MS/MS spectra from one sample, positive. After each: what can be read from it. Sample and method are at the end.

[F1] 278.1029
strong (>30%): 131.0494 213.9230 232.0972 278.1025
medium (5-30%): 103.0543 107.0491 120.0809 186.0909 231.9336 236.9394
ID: Ion C14H16NO5+, likely [M+H]+ of C14H15NO5; structure open. This scan alone may not settle the call. Confidence 0.80. Retention 2.7 min.
Possible structures (probability): O=C(O)C1CCC(=O)N1C(Cc1ccccc1)C(=O)O as [M+H]+ (in silico), p=0.15; 2-[[(1R)-1-carboxy-2-phenylethyl]amino]pentanedioic acid, O=C(O)CCC(NC(Cc1ccccc1)C(=O)O)C(=O)O as [M+H-H2O]+, p=0.07; O=C(O)C1CC(=O)N(C(Cc2ccccc2)C(=O)O)C1 as [M+H]+, p=0.04; CC(=CC(=O)O)C(=O)NC(Cc1ccccc1)C(=O)O as [M+H]+, p=0.03; something else, p=0.71
Annotated peaks: m/z 103.0543 C8H7+; m/z 107.0491 C7H7O+; m/z 120.0809 C8H10N+; m/z 131.0494 C9H7O+; m/z 186.0909 C12H12NO+ (C2H4O4 lost); m/z 232.0972 C13H14NO3+ (CH2O2 lost); m/z 278.1025 precursor

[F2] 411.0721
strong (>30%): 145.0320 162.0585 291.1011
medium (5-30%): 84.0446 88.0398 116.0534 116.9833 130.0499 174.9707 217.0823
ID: By mass alone: 130.0499 C5H8NO3+, 88.0398 C3H6NO2+, 84.0446 C4H6NO+. Retention 2.7 min.

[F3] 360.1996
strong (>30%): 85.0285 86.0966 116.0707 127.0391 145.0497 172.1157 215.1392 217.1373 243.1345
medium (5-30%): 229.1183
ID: By mass alone: 145.0497 C6H9O4+, 127.0391 C6H7O3+, 116.0707 C5H10NO2+, 86.0966 C5H12N+, 85.0285 C4H5O2+. Retention 2.7 min.

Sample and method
MS platform: Q Exactive
Sample: material: Onions; method: reverse phase C18, positive ESI, Q Exactive; extract: methanol-water 1:1
Project: Burger ingredients common human diet
MassIVE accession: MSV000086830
